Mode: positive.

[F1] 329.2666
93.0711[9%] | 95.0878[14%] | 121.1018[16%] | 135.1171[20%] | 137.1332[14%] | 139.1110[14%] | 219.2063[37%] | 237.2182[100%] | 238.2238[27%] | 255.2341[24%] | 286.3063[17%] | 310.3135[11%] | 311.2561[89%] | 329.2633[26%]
Composition C19H37O4+; not identified further. This scan alone may not settle the call. RT 8.6 min.
Assigned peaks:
329.2633 = C19H37O4+ (precursor)
311.2561 = C19H35O3+
237.2182 = C16H29O+
139.1110 = C9H15O+
137.1332 = C10H17+
135.1171 = C10H15+
121.1018 = C9H13+
93.0711 = C7H9+

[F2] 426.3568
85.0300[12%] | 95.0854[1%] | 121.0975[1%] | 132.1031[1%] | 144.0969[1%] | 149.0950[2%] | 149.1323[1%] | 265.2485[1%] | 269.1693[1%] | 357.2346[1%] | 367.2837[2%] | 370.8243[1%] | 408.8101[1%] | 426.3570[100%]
Composition C25H48NO4+; not identified further. This scan alone may not settle the call. RT 8.2 min.

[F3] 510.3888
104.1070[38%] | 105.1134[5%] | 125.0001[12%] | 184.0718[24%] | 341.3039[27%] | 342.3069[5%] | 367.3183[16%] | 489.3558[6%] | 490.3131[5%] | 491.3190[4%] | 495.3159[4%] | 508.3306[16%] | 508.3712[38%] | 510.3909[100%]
Composition C26H57NO6P+; not identified further. Likely class: Glycerophospholipids. RT 8.6 min.
Assigned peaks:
510.3909 = C26H57NO6P+ (precursor)
367.3183 = C23H43O3+
341.3039 = C21H41O3+
184.0718 = C5H15NO4P+
125.0001 = C2H6O4P+
104.1070 = C5H14NO+

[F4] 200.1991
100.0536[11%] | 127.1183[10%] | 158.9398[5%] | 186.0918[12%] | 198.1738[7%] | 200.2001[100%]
Best ion formula, uncertain: C12H26NO+. RT 8.5 min.

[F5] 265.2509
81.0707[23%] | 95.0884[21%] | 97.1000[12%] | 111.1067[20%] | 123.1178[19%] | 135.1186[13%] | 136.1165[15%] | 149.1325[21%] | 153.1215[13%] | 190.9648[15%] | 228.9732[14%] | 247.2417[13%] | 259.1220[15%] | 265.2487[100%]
Composition C18H33O+; not identified further. RT 8.4 min.

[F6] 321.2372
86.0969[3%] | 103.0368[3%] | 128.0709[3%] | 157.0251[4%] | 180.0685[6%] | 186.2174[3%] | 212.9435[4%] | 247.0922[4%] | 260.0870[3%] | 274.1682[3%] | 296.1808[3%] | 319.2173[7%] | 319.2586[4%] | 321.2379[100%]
Fragments with one fitting formula: 103.0368 C4H7O3+, 86.0969 C5H12N+. Formula: undetermined. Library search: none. RT 8.7 min.

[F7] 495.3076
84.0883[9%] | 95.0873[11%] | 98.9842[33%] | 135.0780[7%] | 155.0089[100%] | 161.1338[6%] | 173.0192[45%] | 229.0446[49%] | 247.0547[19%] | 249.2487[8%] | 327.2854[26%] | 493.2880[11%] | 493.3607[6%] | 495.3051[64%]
Tentatively the lipid LPG O-18:2 (C24H47O8P, [M+H]+). RT 8.4 min.
Assigned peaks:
495.3051 = C24H48O8P+ (precursor)
327.2854 = C20H39O3+
229.0446 = C6H14O7P+
173.0192 = C3H10O6P+
155.0089 = C3H8O5P+
135.0780 = C9H11O+
98.9842 = H4O4P+

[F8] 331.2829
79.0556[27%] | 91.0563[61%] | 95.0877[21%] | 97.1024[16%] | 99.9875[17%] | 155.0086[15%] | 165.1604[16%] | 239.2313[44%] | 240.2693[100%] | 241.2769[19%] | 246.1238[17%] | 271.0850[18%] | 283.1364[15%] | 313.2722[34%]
Best ion formula, uncertain: C19H39O4+. Much of the strong signal is not assigned to this ion. RT 8.2 min.

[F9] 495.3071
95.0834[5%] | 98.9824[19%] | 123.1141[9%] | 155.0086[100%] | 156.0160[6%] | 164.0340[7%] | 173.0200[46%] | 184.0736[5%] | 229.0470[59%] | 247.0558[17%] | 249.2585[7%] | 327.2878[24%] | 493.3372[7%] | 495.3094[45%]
Probably LPG O-18:2, C24H47O8P, as [M+H]+. RT 8.3 min.
Assigned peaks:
495.3094 = C24H48O8P+ (precursor)
327.2878 = C20H39O3+
249.2585 = C18H33+
173.0200 = C3H10O6P+
155.0086 = C3H8O5P+
98.9824 = H4O4P+
95.0834 = C7H11+

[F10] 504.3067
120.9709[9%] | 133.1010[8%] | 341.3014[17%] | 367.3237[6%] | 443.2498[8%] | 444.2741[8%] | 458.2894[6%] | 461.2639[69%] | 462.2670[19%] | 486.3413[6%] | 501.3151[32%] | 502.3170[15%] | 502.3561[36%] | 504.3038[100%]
Probably LPE 18:0, C23H48NO7P, as [M+Na]+. This scan alone may not settle the call. RT 8.3 min.
Assigned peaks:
504.3038 = C23H48NNaO7P+ (precursor)
461.2639 = C21H43NaO7P+
443.2498 = C21H41NaO6P+
341.3014 = C21H41O3+
133.1010 = C10H13+

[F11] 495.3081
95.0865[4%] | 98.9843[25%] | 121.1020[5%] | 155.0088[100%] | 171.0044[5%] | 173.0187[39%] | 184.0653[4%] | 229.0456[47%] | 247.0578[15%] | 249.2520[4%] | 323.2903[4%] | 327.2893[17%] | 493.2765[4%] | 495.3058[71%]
Probably LPG O-18:2, C24H47O8P, as [M+H]+. RT 8.3 min.
Assigned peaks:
495.3058 = C24H48O8P+ (precursor)
327.2893 = C20H39O3+
323.2903 = C21H39O2+
229.0456 = C6H14O7P+
173.0187 = C3H10O6P+
171.0044 = C3H8O6P+
155.0088 = C3H8O5P+
121.1020 = C9H13+
98.9843 = H4O4P+

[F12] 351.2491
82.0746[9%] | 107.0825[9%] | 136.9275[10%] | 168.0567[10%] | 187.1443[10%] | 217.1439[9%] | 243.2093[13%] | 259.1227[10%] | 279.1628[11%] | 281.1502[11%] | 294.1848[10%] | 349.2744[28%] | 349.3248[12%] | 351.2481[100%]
Best ion formula, uncertain: C19H36NaO4+. This ion alone may not settle the call. RT 8.6 min.

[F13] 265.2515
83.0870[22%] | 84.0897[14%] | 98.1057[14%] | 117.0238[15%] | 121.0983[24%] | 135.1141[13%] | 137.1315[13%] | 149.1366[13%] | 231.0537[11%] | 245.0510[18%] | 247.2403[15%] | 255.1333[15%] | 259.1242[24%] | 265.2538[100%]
Composition C18H33O+; not identified further. Much of the strong signal is not assigned to this ion. RT 8.4 min.

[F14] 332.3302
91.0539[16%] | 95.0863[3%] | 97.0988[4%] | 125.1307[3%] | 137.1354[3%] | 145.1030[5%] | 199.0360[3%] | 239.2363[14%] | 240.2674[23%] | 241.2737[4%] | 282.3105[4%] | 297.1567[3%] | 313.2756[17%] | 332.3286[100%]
Tentatively Benzyl-dimethyl-tetradecylammonium, CCCCCCCCCCCCCC[N+](C)(C)Cc1ccccc1 or a related isomer (C23H42N, [M]+). RT 8.2 min.

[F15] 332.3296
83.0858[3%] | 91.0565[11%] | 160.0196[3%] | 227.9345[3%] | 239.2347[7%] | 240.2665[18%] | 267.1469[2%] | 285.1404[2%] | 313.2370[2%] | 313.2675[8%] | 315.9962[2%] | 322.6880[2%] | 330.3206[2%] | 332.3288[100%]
Tentatively Benzyl-dimethyl-tetradecylammonium, CCCCCCCCCCCCCC[N+](C)(C)Cc1ccccc1 or a related isomer (C23H42N, [M]+). RT 8.2 min.

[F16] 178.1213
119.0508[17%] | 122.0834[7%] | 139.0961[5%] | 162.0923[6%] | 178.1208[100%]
Composition C11H16NO+; not identified further. This scan alone may not settle the call. RT 8.7 min.

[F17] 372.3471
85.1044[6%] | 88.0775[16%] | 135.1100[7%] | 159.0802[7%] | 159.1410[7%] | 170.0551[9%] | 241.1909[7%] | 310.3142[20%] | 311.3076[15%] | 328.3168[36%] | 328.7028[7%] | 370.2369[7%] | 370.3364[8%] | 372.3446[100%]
Best ion formula, uncertain: C22H46NO3+. RT 8.3 min.

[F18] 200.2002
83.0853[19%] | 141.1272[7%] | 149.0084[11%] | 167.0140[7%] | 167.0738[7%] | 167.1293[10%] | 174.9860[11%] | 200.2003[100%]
Best ion formula, uncertain: C12H26NO+. RT 8.4 min.

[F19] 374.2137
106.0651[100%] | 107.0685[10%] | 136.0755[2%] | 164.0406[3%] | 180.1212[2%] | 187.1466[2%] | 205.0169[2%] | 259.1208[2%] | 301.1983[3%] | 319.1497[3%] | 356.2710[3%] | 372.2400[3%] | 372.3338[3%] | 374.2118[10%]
Fragments with one fitting formula: 106.0651 C7H8N+. Ranked ion formulas (unconfirmed): C18H32NO7+ (65% of fragment height). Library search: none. RT 8.5 min.

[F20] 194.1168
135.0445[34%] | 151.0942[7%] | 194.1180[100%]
Composition C11H16NO2+; not identified further. This scan alone may not settle the call. RT 8.2 min.
Assigned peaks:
194.1180 = C11H16NO2+ (precursor)
135.0445 = C8H7O2+

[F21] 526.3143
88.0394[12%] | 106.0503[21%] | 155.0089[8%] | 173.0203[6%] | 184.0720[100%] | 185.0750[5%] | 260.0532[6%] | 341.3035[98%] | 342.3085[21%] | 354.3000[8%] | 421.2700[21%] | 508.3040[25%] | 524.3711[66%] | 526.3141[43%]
Tentatively the lipid LPS 18:0 (C24H48NO9P, [M+H]+). RT 8.2 min.
Assigned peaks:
526.3141 = C24H49NO9P+ (precursor)
508.3040 = C24H47NO8P+
421.2700 = C21H42O6P+
354.3000 = C21H40NO3+
341.3035 = C21H41O3+
184.0720 = C5H15NO4P+
173.0203 = C3H10O6P+
155.0089 = C3H8O5P+
106.0503 = C3H8NO3+
88.0394 = C3H6NO2+

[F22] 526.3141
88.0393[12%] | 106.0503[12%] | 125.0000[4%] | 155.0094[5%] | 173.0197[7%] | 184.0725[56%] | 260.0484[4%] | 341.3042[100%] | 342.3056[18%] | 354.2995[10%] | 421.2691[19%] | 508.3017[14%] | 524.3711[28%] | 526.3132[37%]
Tentatively the lipid LPS 18:0 (C24H48NO9P, [M+H]+). RT 8.3 min.
Assigned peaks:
526.3132 = C24H49NO9P+ (precursor)
508.3017 = C24H47NO8P+
421.2691 = C21H42O6P+
354.2995 = C21H40NO3+
341.3042 = C21H41O3+
184.0725 = C5H15NO4P+
173.0197 = C3H10O6P+
155.0094 = C3H8O5P+
125.0000 = C2H6O4P+
106.0503 = C3H8NO3+
88.0393 = C3H6NO2+

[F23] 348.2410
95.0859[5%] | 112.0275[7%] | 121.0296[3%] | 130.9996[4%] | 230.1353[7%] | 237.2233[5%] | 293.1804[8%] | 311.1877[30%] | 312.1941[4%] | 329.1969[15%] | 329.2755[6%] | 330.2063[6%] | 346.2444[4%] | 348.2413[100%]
Fragments with one fitting formula: 95.0859 C7H11+. Formula: undetermined. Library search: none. RT 8.7 min.

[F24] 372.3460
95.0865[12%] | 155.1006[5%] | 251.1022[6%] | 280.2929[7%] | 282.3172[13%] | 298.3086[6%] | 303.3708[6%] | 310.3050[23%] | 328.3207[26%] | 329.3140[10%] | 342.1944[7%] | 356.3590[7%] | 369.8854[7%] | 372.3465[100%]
Best ion formula, uncertain: C22H46NO3+. RT 8.2 min.

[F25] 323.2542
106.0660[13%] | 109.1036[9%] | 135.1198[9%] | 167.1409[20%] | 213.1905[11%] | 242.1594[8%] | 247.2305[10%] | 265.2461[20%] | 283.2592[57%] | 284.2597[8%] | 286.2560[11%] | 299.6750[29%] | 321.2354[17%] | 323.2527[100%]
Best ion formula, uncertain: C20H35O3+. This scan alone may not settle the call. RT 8.4 min.

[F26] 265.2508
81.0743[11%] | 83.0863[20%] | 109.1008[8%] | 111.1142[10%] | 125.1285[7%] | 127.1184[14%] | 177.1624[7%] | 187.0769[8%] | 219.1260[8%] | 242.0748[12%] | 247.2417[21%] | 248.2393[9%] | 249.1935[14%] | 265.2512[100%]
Composition C18H33O+; not identified further. RT 8.4 min.

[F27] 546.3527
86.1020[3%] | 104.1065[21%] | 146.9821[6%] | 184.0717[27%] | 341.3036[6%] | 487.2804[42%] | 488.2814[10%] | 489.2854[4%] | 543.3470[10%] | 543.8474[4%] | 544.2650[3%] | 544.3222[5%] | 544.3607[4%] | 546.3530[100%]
Tentatively the lipid LPC 18:0 (C26H54NO7P, [M+Na]+). RT 8.4 min.
Assigned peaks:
546.3530 = C26H54NNaO7P+ (precursor)
487.2804 = C23H45NaO7P+
341.3036 = C21H41O3+
104.1065 = C5H14NO+

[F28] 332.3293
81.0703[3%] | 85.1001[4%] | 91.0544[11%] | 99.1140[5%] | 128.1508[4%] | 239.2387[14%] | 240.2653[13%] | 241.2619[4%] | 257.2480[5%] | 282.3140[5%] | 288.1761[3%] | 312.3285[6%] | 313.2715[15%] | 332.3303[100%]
Best ion formula, uncertain: C23H42N+. RT 8.2 min.

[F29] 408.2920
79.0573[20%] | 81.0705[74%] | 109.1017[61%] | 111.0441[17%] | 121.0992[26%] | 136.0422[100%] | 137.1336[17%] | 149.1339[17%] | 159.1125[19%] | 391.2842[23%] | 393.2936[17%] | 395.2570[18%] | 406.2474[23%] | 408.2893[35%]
Ion C24H42NO2S+, likely [M+H]+ of C24H41NO2S; structure open. Likely class: Prenol lipids. This scan alone may not settle the call. RT 8.2 min.
Assigned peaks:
408.2893 = C24H42NO2S+ (precursor)
137.1336 = C10H17+
136.0422 = C4H10NO2S+
121.0992 = C9H13+
111.0441 = C6H7O2+
109.1017 = C8H13+
81.0705 = C6H9+
Chance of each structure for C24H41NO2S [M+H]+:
COC(=O)C(N)CSCC=C(C)CCC=C(C)CCC=C(C)CCC=C(C)C (26%)
COC(=O)C(CS)NCC=C(C)CCC=C(C)CCC=C(C)CCC=C(C)C (4%)
COC(=O)C(N)CSC(C=C(C)CCC=C(C)C)CC=C(C)CCC=C(C)C (3%)
none of these (67%)

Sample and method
Species: Mus musculus
Instrument: maXis
Study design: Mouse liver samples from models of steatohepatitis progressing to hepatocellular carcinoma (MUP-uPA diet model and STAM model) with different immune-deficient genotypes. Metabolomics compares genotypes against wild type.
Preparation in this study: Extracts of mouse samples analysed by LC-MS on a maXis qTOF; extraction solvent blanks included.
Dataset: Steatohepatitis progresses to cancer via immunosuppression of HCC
